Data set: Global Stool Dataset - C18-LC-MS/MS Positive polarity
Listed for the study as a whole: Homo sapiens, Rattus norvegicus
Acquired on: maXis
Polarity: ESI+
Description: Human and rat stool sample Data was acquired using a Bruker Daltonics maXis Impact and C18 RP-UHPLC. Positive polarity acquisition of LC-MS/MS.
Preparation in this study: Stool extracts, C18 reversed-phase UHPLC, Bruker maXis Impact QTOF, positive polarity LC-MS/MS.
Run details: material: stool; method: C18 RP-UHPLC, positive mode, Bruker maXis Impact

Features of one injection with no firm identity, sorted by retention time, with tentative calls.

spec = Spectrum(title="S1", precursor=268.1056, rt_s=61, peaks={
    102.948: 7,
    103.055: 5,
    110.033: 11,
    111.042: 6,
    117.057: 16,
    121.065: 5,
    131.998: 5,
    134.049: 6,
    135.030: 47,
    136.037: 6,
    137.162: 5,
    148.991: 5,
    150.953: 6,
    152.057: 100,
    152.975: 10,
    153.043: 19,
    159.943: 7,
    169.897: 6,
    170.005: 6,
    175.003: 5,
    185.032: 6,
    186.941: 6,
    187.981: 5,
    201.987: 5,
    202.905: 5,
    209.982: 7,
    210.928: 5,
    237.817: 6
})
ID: Ion formula probably C10H14N5O4+.
Fragment ions: m/z 135.030 C5H3N4O+ | m/z 152.057 C5H6N5O+ | m/z 185.032 C5H5N4O4+ (loss of C5H9N)
Possible structures for C10H13N5O4 [M+H]+ (probability): 5% Nc1nc(=O)c2ncn(C3OC(CO)CC3O)c2[nH]1 | 5% 2'-Deoxyguanosine, N=c1nc(O)c2ncn(C3CC(O)C(CO)O3)c2[nH]1 | 90% other

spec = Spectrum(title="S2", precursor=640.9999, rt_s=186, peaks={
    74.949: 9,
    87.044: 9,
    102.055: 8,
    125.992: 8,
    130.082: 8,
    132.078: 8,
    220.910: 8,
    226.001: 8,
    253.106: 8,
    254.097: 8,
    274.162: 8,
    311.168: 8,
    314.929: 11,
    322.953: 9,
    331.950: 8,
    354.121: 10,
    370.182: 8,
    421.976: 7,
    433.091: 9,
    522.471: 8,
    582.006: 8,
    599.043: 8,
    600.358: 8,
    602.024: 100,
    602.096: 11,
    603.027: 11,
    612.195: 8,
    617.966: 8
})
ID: Fragments with one fitting formula: 102.055 C4H8NO2+, 87.044 C4H7O2+.

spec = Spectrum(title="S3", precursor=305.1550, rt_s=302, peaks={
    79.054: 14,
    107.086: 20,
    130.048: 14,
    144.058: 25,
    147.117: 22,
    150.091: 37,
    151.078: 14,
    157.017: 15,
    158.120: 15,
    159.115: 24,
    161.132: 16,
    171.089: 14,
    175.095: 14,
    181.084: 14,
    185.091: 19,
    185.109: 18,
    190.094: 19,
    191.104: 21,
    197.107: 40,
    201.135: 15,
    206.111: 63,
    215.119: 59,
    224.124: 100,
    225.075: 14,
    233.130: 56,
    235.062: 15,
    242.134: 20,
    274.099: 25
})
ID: Fragments with one fitting formula: 147.117 C11H15+, 107.086 C8H11+.

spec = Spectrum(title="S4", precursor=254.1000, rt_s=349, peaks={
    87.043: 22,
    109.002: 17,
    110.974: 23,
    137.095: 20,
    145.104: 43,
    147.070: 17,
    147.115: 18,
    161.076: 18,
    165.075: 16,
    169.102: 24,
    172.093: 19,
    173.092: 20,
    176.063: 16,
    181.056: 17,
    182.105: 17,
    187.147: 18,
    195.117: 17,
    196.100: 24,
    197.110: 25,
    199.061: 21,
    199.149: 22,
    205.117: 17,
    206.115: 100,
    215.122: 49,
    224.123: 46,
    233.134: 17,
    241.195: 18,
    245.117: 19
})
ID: Fragments with one fitting formula: 169.102 C13H13+, 87.043 C4H7O2+.

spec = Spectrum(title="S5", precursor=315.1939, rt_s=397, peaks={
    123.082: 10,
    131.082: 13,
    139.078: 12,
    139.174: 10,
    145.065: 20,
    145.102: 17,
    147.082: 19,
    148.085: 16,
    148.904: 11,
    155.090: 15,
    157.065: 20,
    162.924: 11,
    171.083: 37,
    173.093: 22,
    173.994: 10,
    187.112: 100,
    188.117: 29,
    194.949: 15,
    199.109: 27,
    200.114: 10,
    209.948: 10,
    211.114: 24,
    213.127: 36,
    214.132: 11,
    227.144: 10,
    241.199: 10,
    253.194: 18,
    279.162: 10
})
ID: [M+H]+ of C20H26O3; a weak lead is CC(C)c1ccc2c(c1)C(=O)CC1C(C)(C(=O)O)CCCC21C or something close to it. Much of the strong signal is not assigned to this ion.

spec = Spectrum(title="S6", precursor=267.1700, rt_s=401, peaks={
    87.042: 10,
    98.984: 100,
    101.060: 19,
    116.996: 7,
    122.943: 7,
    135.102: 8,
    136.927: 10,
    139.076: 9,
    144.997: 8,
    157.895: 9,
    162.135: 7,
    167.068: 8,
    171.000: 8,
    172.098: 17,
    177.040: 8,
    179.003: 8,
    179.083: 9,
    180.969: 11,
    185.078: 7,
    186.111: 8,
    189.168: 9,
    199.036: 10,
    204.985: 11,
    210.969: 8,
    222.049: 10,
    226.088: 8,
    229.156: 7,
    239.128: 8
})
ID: Ion formula probably C12H28O4P+. A better scan would help confirm this.
Fragment ions: m/z 98.984 H4O4P+ | m/z 179.083 C7H16O3P+ (loss of C5H12O)
Possible structures for C12H27O4P [M+H]+ (probability): 6% Tributyl phosphate, CCCCOP(=O)(OCCCC)OCCCC | 5% Triisobutyl phosphate, CC(C)COP(=O)(OCC(C)C)OCC(C)C | 89% other

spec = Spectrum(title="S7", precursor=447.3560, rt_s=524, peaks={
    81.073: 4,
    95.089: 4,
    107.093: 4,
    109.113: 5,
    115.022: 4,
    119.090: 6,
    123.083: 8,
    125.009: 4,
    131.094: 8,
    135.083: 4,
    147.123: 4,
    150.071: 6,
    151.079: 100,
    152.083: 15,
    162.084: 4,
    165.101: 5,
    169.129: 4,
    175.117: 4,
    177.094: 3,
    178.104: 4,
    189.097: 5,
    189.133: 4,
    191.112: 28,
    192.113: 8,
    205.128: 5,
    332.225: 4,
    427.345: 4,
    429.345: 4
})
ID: Ion formula probably C27H47N2O3+. Much of the strong signal is not assigned to this ion.
